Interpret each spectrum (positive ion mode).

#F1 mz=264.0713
85.0283   18 C4H5O2+ (loss of C5H9NO6); 88.0392   24 C3H6NO2+ (loss of C6H8O6); 130.0498   6 C5H8NO3+ (loss of C4H6O5); 134.0447   33 C4H8NO4+ (loss of C5H6O4); 142.0498   15 C6H8NO3+ (loss of C3H6O5); 160.0603   12 C6H10NO4+ (loss of C3H4O4); 172.0603   15 C7H10NO4+ (loss of C2H4O4); 200.0565   4; 218.0657   100 C8H12NO6+ (loss of CH2O2); 219.0691   4; 264.0710   8 precursor
Interpretation: Tentatively 2-[bis(carboxymethyl)amino]pentanedioic acid, O=C(O)CCC(C(=O)O)N(CC(=O)O)CC(=O)O (C9H13NO8, [M+H]+). (p = 0.53). Eluted at 0.4 min.
Chance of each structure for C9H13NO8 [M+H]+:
- 2-[bis(carboxymethyl)amino]pentanedioic acid, O=C(O)CCC(C(=O)O)N(CC(=O)O)CC(=O)O 0.53
- 2-[bis(formyloxymethyl)amino]pentanedioic acid, O=COCN(COC=O)C(CCC(=O)O)C(=O)O 0.05
- something else 0.42

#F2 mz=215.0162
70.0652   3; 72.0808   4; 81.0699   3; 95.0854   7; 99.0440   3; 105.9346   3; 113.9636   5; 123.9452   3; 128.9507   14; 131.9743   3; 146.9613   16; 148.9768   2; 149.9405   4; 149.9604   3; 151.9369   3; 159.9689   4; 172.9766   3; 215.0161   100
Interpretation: Likely inorganic or metal-containing ion. (p = 0.80). Eluted at 0.4 min.

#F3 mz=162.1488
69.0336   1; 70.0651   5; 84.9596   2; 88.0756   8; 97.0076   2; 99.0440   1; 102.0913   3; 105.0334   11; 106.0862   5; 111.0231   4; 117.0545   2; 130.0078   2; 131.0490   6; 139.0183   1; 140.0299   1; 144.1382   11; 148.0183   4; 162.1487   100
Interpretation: Tentative composition C8H20NO2+. Eluted at 0.4 min.

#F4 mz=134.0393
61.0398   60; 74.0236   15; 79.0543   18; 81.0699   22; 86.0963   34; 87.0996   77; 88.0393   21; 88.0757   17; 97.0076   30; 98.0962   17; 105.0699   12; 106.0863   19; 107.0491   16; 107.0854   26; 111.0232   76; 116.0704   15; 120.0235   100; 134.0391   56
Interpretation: No confident formula. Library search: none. Eluted at 0.4 min.

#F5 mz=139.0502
93.0698   5; 97.0648   7; 111.0440   5; 112.0393   5 C5H6NO2+ (loss of HCN); 121.0396   100 C6H5N2O+ (loss of H2O); 122.0431   5; 139.0502   20 precursor
Interpretation: Tentatively Urocanic acid, O=C(O)C=Cc1cnc[nH]1 (C6H6N2O2, [M+H]+). (p = 0.64). Eluted at 0.4 min.
Chance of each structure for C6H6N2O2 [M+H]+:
- Urocanic acid, O=C(O)C=Cc1cnc[nH]1 0.64
- something else 0.36

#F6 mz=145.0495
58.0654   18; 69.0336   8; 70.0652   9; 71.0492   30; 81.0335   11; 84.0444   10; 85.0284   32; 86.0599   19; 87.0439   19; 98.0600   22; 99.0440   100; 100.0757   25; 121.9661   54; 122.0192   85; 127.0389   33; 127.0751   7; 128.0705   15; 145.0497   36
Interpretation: The ion is C6H9O4+. Eluted at 0.4 min.

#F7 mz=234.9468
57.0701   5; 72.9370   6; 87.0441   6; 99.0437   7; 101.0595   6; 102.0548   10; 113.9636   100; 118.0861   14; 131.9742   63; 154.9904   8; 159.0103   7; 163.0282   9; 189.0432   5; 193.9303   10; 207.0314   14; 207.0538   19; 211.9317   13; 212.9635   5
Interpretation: Likely inorganic or metal-containing ion. (p = 0.80). Eluted at 0.4 min.

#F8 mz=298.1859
57.0702   12 C4H9+; 85.0283   14 C4H5O2+; 87.0440   24 C4H7O2+; 89.0597   35 C4H9O2+; 95.0855   12 C7H11+; 97.0284   12 C5H5O2+; 103.0389   53 C4H7O3+ (loss of C8H21NO4); 121.0859   17 C5H13O3+ (loss of C7H15NO4); 131.0701   17 C6H11O3+ (loss of C6H17NO4); 132.1019   32; 133.0858   41 C6H13O3+ (loss of C6H15NO4); 152.0569   31; 166.0605   15; 166.0723   69; 167.0541   12 C5H11O6+ (loss of C7H17NO); 207.1231   40 C9H19O5+ (loss of C3H9NO2); 235.1174   33 C10H19O6+ (loss of C2H9NO); 253.1284   100 C10H21O7+ (loss of C2H7N)
Interpretation: Tentative composition C12H28NO7+. A better scan would help confirm this. (p = 0.89). Eluted at 0.4 min.

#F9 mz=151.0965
89.0596   100 C4H9O2+ (loss of C2H6O2); 107.0703   4 C4H11O3+ (loss of C2H4O); 123.0803   7; 128.0191   5; 132.1018   6; 151.0962   4 precursor
Interpretation: [M+H]+ of C6H14O4, probably Triethylene glycol, OCCOCCOCCO. Class: Organooxygen compounds. (p = 0.79). Eluted at 0.5 min.
Chance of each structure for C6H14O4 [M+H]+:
- Triethylene glycol, OCCOCCOCCO 0.79
- something else 0.21

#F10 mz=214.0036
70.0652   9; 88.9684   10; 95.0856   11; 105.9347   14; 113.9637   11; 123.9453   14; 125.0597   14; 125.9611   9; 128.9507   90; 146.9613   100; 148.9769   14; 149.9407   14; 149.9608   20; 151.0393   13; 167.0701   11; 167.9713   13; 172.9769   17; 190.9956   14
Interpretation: Likely inorganic or metal-containing ion. (p = 0.80). Eluted at 0.5 min.

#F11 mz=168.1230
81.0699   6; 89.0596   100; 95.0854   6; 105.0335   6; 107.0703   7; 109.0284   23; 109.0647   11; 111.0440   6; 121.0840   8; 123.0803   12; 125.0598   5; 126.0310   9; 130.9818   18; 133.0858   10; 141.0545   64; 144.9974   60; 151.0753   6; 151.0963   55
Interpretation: Likely formula C6H14O4 ([M+NH4]+, ion C6H18NO4+). Some main peaks are unassigned, so the spectrum may be mixed. Eluted at 0.5 min.

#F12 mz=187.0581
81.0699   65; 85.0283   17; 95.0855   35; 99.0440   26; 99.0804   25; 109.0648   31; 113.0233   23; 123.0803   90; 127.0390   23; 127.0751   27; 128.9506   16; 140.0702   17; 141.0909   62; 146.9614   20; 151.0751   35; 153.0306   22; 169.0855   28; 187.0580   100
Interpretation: Tentative composition C6H12NaO5+. This spectrum alone may not be enough to confirm it. Some main peaks are unassigned, so the spectrum may be mixed. Eluted at 0.5 min.

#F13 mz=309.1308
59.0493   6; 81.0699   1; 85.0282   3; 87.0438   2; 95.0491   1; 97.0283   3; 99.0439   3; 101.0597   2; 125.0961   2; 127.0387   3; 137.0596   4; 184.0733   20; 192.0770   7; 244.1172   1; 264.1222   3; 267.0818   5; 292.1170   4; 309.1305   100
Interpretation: Fragments with one fitting formula: 127.0387 C6H7O3+, 125.0961 C8H13O+, 101.0597 C5H9O2+, 99.0439 C5H7O2+, 97.0283 C5H5O2+, 95.0491 C6H7O+, 87.0438 C4H7O2+, 85.0282 C4H5O2+, 81.0699 C6H9+, 59.0493 C3H7O+. No confident formula. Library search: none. Eluted at 0.5 min.

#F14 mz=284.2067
89.0596   59 C4H9O2+ (loss of C8H21NO4); 133.0858   48 C6H13O3+ (loss of C6H17NO3); 151.0964   4 C6H15O4+ (loss of C6H15NO2); 152.0566   17; 177.1120   8; 239.1487   100 C10H23O6+ (loss of C2H7N); 240.1522   6
Interpretation: Tentatively 3,6,9,12,15-Pentaoxaheptadecan-1-ol, CCOCCOCCOCCOCCOCCO (C12H26O6, [M+NH4]+). (p = 0.55). Eluted at 0.5 min.
Chance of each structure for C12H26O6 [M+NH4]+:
- 3,6,9,12,15-Pentaoxaheptadecan-1-ol, CCOCCOCCOCCOCCOCCO 0.55
- something else 0.45

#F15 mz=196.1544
89.0596   100 C4H9O2+ (loss of C4H13NO2); 90.0630   12; 107.0702   7 C4H11O3+ (loss of C4H11NO); 113.9636   17; 116.9660   5; 131.9741   13; 133.0858   22 C6H13O3+ (loss of C2H9NO); 134.0892   4; 137.0596   6; 144.9974   7; 172.9921   12
Interpretation: Tentatively 2-[2-(2-Ethoxyethoxy)ethoxy]ethanol, CCOCCOCCOCCO (C8H18O4, [M+NH4]+). (p = 0.52). Eluted at 0.5 min.
Chance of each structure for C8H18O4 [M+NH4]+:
- 2-[2-(2-Ethoxyethoxy)ethoxy]ethanol, CCOCCOCCOCCO 0.52
- something else 0.48

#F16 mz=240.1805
89.0596   87 C4H9O2+ (loss of C6H17NO3); 90.0630   6; 107.0702   6 C4H11O3+ (loss of C6H15NO2); 133.0858   41; 151.0964   5 C6H15O4+ (loss of C4H11NO); 177.1122   7 C8H17O4+ (loss of C2H9NO); 195.1227   100 C8H19O5+ (loss of C2H7N); 196.1258   5
Interpretation: [M+NH4]+ of C10H22O5, probably 3,6,9,12-Tetraoxatetradecan-1-ol, CCOCCOCCOCCOCCO. (p = 0.73). Eluted at 0.5 min.
Chance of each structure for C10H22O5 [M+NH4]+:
- 3,6,9,12-Tetraoxatetradecan-1-ol, CCOCCOCCOCCOCCO 0.73
- something else 0.27

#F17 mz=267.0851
73.0284   37 C3H5O2+ (loss of C9H7N4Na); 89.0597   44; 99.0439   29 C5H7O2+ (loss of C7H5N4Na); 103.0390   24; 109.0647   21 C7H9O+ (loss of C5H3N4NaO); 121.1009   16; 133.0857   24; 136.0613   21; 147.0439   22 C9H7O2+ (loss of C3H5N4Na); 153.0544   19 C9H8NNa+•; 177.0544   100 C11H8NNa+•; 179.0698   16 C11H10NNa+•; 197.0288   33; 207.0654   43; 209.1172   27; 231.1378   16; 249.1475   24; 267.0849   68 precursor
Interpretation: Tentatively Nicotinamide, NC(=O)c1cccnc1 (C6H6N2O, [2M+Na]+). Another ion of the same compound would help confirm this. (p = 0.57). Eluted at 0.5 min.

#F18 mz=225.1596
98.0964   100 C6H12N+ (loss of C6H9NO2); 225.1598   22 precursor
Interpretation: Likely formula C12H20N2O2 ([M+H]+, ion C12H21N2O2+). (p = 0.75). Eluted at 0.5 min.

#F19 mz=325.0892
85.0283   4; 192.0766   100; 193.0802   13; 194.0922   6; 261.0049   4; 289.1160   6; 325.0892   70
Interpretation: The ion is C13H18NaO8+. Another ion of the same compound would help confirm this. Eluted at 0.5 min.

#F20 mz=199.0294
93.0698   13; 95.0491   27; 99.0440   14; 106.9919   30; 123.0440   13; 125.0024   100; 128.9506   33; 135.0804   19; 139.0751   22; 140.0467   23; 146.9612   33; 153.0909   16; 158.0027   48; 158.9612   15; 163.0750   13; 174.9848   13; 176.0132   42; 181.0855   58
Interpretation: Fragments with one fitting formula: 123.0440 C7H7O2+. No confident formula. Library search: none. Eluted at 0.5 min.

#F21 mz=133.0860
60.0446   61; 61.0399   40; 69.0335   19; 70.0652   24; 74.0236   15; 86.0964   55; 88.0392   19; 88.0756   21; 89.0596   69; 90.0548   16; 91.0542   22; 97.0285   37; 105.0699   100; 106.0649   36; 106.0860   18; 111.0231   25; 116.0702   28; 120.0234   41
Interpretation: Fragments with one fitting formula: 90.0548 C3H8NO2+, 89.0596 C4H9O2+, 88.0756 C4H10NO+, 88.0392 C3H6NO2+, 74.0236 C2H4NO2+, 70.0652 C4H8N+, 60.0446 C2H6NO+. No confident formula. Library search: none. Eluted at 0.6 min.

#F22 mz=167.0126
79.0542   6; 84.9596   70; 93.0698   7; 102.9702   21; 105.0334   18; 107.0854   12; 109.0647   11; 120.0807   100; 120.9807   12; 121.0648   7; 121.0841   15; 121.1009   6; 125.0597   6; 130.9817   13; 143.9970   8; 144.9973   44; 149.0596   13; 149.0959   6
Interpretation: Likely inorganic or metal-containing ion. A better scan would help confirm this. (p = 0.78). Eluted at 0.6 min.

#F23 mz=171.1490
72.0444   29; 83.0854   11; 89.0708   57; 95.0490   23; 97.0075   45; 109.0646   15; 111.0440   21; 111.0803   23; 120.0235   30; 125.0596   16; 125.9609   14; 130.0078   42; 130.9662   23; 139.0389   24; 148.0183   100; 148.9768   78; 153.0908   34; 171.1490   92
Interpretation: Tentative composition C9H19N2O+. A better scan would help confirm this. Some main peaks are unassigned, so the spectrum may be mixed. Eluted at 0.6 min.

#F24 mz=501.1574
137.0594   16 C8H9O2+; 206.0549   1; 317.0834   13 C11H18NaO9+ (loss of C9H12O4); 369.1167   1 C17H21O9+ (loss of C3H9NaO4); 501.1575   100 precursor
Interpretation: Tentative composition C20H30NaO13+. (p = 0.62). Eluted at 0.6 min.
Chance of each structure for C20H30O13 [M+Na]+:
- Kelampayoside A, COc1cc(OC2OC(COC3OCC(O)(CO)C3O)C(O)C(O)C2O)cc(OC)c1OC 0.19
- something else 0.81

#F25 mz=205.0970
60.0445   10 C2H6NO+ (loss of C9H7NO); 76.0756   14; 81.0699   8 C6H9+ (loss of C5H4N2O2); 85.0284   6 C4H5O2+ (loss of C7H8N2); 97.0285   7 C5H5O2+ (loss of C6H8N2); 107.0490   7 C7H7O+ (loss of C4H6N2O); 109.0649   7 C7H9O+ (loss of C4H4N2O); 141.0911   13; 144.0806   8 C10H10N+ (loss of CH3NO2); 146.0599   53 C9H8NO+ (loss of C2H5NO); 149.0232   10; 159.0921   6 C10H11N2+ tryptophan immonium; 163.1113   7; 169.0863   10; 171.0649   7; 178.0496   8; 187.0962   9; 188.0704   100 C11H10NO2+ (loss of NH3)
Interpretation: [M+H]+ of C11H12N2O2, probably Tryptophan, NC(Cc1c[nH]c2ccccc12)C(=O)O. (p = 0.75). Eluted at 0.6 min.
Chance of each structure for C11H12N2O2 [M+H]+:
- Tryptophan, NC(Cc1c[nH]c2ccccc12)C(=O)O 0.75
- 2-(1H-indol-3-ylmethylamino)acetic acid, O=C(O)CNCc1c[nH]c2ccccc12 0.16
- something else 0.09

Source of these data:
Source given for the study: built environment
Acquired on: Q Exactive
This injection: surface location: floor_addIfOfficeOrLab; material: cloth surface swab; setting: office building; extract: 50% ethanol; method: C18 positive ESI Q Exactive Plus
Data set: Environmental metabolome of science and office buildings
